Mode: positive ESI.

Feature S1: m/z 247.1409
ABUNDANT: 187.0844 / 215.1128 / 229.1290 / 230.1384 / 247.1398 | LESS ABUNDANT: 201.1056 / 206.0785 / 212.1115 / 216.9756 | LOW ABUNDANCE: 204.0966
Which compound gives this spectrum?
Ion formula C12H20N2NaO2+; adduct and structure open. This ion alone may not settle the call. RT 14.5 min.

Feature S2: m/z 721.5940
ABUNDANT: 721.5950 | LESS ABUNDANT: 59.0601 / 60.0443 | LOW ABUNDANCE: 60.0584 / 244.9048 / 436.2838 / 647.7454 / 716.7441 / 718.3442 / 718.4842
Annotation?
Fragments with one fitting formula: 60.0443 C2H6NO+, 59.0601 C2H7N2+. RT 16.6 min.

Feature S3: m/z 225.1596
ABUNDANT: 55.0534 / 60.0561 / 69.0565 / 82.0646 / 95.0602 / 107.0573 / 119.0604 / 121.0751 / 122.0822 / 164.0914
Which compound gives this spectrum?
Best ion formula, uncertain: C12H21N2O2+. RT 16.6 min.
Structure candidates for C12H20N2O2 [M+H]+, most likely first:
Ochramide A, CC(C)Cc1cnc(C(O)C(C)C)c(=O)[nH]1 13%
4-(1-methylpyrazol-3-yl)-2-propan-2-yloxan-4-ol, CC(C)C1CC(O)(c2ccn(C)n2)CCO1 3%
none of these 84%
Annotated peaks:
121.0751 C7H9N2+
119.0604 C7H7N2+
95.0602 C5H7N2+
82.0646 C5H8N+
55.0534 C4H7+

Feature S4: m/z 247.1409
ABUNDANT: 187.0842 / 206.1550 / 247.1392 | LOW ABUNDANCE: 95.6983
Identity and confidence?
Tentatively Aspergillic acid, CCC(C)c1cnc(CC(C)C)c(=O)n1O (C12H20N2O2, [M+Na]+). Class: Diazines. This ion alone may not settle the call. RT 16.0 min.
Annotated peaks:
247.1392 C12H20N2NaO2+ (precursor)
187.0842 C9H12N2NaO+ (C3H8O lost)

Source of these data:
Organism or sample type: Aspergillus section Flavi
Acquired on: Agilent Quadrupole Time-of-Flight LC/MS
Medium: Czapek yeast agar (CYA)
Time: 7 days
Extract: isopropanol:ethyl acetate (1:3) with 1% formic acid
Material: agar culture plugs
Project: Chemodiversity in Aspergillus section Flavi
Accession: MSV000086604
